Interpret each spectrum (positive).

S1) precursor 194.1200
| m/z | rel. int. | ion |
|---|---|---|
| 70.0654 | 14 | C4H8N+ |
| 84.0809 | 17 | C5H10N+ |
| 86.0965 | 15 | C5H12N+ |
| 120.0445 | 100 | C7H6NO+ loss of C4H10O |
| 121.0285 | 22 | C7H5O2+ loss of C4H11N |
| 135.0442 | 24 | C8H7O2+ loss of C3H9N |
| 172.9531 | 23 |  |
| 188.9247 | 12 |  |
| 190.9651 | 10 |  |
| 194.1178 | 43 | C11H16NO2+ precursor |
Assignment: Likely formula C11H15NO2 ([M+H]+, ion C11H16NO2+). Elutes at 47 s.

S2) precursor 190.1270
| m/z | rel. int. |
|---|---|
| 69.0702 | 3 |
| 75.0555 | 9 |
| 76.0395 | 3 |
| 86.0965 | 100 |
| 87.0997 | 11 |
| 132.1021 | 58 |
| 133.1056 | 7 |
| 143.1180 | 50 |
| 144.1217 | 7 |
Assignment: Likely formula C8H16N2O3 ([M+H]+, ion C8H17N2O3+). What was isolated is the M+1 isotope of that ion. Elutes at 41 s.

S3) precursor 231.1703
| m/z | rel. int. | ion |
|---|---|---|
| 69.0702 | 4 |  |
| 72.0811 | 24 | C4H10N+ |
| 74.0603 | 14 | C3H8NO+ |
| 86.0965 | 100 | C5H12N+ |
| 87.0997 | 7 |  |
| 118.0863 | 2 |  |
| 132.1021 | 6 | C6H14NO2+ loss of C5H9NO |
| 187.1443 | 2 |  |
| 231.1703 | 6 | C11H23N2O3+ precursor |
Assignment: Tentatively H-Ile-Val-OH, CCC(C)C(N)C(=O)NC(C(=O)O)C(C)C or a related isomer (C11H22N2O3, [M+H]+). Class: Carboxylic acids and derivatives. Elutes at 45 s.
Candidates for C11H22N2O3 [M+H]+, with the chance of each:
- 0.51 H-Ile-Val-OH, CCC(C)C(N)C(=O)NC(C(=O)O)C(C)C
- 0.06 Leucylvaline, CC(C)CC(N)C(=O)NC(C(=O)O)C(C)C
- 0.43 other

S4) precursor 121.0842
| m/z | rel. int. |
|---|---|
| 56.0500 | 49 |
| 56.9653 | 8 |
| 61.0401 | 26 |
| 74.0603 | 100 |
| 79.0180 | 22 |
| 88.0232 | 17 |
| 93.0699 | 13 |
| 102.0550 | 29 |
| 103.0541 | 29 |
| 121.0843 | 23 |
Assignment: Composition C8H10N+; not identified further. What was isolated is the M+1 isotope of that ion. Elutes at 43 s.

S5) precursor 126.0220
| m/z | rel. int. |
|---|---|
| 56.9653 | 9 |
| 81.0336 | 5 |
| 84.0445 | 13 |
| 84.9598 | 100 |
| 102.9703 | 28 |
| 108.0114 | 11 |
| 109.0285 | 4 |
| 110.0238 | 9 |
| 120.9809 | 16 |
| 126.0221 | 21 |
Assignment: Composition C2H8NO3S+; not identified further. Much of the strong signal is not assigned to this ion. Elutes at 45 s.

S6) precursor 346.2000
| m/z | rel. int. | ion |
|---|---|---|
| 72.0810 | 58 | C4H10N+ |
| 86.0965 | 100 | C5H12N+ |
| 105.0659 | 9 | C3H9N2O2+ |
| 185.1650 | 55 | C10H21N2O+ |
| 186.1125 | 13 | C9H16NO3+ |
| 201.1236 | 10 | C9H17N2O3+ |
| 213.1598 | 21 | C11H21N2O2+ |
| 216.0981 | 9 | C8H14N3O4+ |
| 293.1489 | 13 | C15H21N2O4+ loss of 2 H2O + NH3 |
| 311.1593 | 8 | C15H23N2O5+ loss of H2O + NH3 |
Assignment: Likely formula C15H27N3O6 ([M+H]+, ion C15H28N3O6+). Elutes at 42 s.
Candidates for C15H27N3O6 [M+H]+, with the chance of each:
- 0.11 Val-Leu-Asp, CC(C)CC(NC(=O)C(N)C(C)C)C(=O)NC(CC(=O)O)C(=O)O
- 0.05 Val-Ile-Asp, CCC(C)C(NC(=O)C(N)C(C)C)C(=O)NC(CC(=O)O)C(=O)O
- 0.03 Leu-Val-Asp, CC(C)CC(N)C(=O)NC(C(=O)NC(CC(=O)O)C(=O)O)C(C)C
- 0.81 other

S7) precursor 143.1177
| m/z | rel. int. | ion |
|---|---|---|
| 69.0338 | 56 | C4H5O+ loss of C3H10N2 |
| 69.0702 | 11 | C5H9+ loss of C2H6N2O |
| 75.0555 | 12 | C2H7N2O+ loss of C5H8 |
| 84.0445 | 15 | C4H6NO+ loss of C3H9N |
| 84.9598 | 36 |  |
| 86.0965 | 100 | C5H12N+ loss of C2H3NO |
| 98.0965 | 10 | C6H12N+ loss of CH3NO |
| 99.0440 | 20 |  |
| 122.0193 | 17 |  |
| 126.0915 | 14 | C7H12NO+ loss of NH3 |
Assignment: Best ion formula, uncertain: C7H15N2O+. Elutes at 38 s.

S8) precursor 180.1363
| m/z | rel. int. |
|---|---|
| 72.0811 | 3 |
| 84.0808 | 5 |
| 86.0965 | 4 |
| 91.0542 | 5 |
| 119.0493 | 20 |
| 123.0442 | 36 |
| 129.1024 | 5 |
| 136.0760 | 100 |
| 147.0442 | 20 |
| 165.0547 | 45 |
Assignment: Small ions: 84.0808 C5H10N+. Elutes at 44 s.

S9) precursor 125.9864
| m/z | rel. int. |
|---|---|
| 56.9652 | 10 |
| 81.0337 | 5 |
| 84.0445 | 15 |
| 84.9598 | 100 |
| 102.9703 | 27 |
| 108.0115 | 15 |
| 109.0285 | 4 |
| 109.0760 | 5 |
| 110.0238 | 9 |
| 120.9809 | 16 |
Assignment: Probably not a sample metabolite as such: calcium adduct ion, CaC3H4NO2+. Elutes at 44 s.

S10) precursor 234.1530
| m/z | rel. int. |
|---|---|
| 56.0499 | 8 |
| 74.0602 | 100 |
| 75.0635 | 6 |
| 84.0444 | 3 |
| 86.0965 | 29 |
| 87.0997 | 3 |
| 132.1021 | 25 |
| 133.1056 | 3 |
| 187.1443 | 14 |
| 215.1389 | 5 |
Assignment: Tentatively Ile-Thr, CCC(C)C(N)C(=O)NC(C(=O)O)C(C)O or a related isomer (C10H20N2O4, [M+H]+). Class: Carboxylic acids and derivatives. What was isolated is the M+1 isotope of that ion. Elutes at 43 s.

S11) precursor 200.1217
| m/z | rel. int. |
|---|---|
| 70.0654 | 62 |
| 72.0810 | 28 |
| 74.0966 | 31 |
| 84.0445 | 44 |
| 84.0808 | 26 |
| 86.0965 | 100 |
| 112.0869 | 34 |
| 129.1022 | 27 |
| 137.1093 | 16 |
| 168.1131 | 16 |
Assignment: Small ions: 86.0965 C5H12N+, 84.0808 C5H10N+, 74.0966 C4H12N+, 72.0810 C4H10N+, 70.0654 C4H8N+. Commonly read as 86.0965 (leucine or isoleucine immonium), 84.0808 (lysine or pipecolate immonium), 70.0654 (proline immonium), though other structures fit. Elutes at 47 s.

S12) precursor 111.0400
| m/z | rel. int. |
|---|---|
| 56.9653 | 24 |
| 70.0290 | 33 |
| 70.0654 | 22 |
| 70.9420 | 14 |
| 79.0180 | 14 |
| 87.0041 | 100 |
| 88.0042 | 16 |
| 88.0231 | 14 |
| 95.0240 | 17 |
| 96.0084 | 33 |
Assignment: No confident match or formula. Elutes at 40 s.

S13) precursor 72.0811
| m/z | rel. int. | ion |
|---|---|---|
| 55.0547 | 100 | C4H7+ loss of NH3 |
| 56.0499 | 5 | C3H6N+ loss of CH4 |
| 56.0581 | 6 |  |
| 57.0578 | 25 |  |
| 58.9983 | 2 |  |
| 59.5215 | 15 |  |
| 68.5267 | 6 |  |
| 72.0811 | 76 | C4H10N+ precursor |
Assignment: Best ion formula, uncertain: C4H10N+. May be an in-source fragment. Elutes at 45 s.

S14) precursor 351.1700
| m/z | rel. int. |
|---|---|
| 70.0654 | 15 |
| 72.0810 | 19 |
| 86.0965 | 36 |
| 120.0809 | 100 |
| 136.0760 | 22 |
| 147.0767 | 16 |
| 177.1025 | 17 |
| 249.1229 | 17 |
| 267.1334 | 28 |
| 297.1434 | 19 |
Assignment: Small ions: 147.0767 C5H11N2O3+, 136.0760 C8H10NO+, 120.0809 C8H10N+, 86.0965 C5H12N+, 72.0810 C4H10N+, 70.0654 C4H8N+. Commonly read as 136.0760 (tyrosine immonium), 120.0809 (phenylalanine immonium), 86.0965 (leucine or isoleucine immonium), though other structures fit. Elutes at 43 s.

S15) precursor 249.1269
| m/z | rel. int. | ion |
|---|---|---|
| 56.0500 | 8 | C3H6N+ |
| 72.0811 | 100 | C4H10N+ |
| 86.0965 | 15 | C5H12N+ |
| 104.0529 | 20 | C4H10NS+ |
| 137.0461 | 21 |  |
| 150.0585 | 22 | C5H12NO2S+ loss of C5H9NO |
| 186.1126 | 17 | C9H16NO3+ loss of CH5NS |
| 214.1075 | 11 |  |
| 222.0438 | 7 |  |
| 232.1179 | 17 |  |
Assignment: Best ion formula, uncertain: C10H21N2O3S+. This spectrum alone may not be enough to confirm it. Elutes at 38 s.

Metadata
Species: Mus musculus
Mass spectrometer: Q Exactive
Genotype: Ldlr knockout
Material: feces
Medium: high-fat diet
Health: obstructive sleep apnea model
Time: age 10.5 weeks
Method: RPLC positive mode Q Exactive
Treatment: intermittent hypoxia and hypercapnia
Project: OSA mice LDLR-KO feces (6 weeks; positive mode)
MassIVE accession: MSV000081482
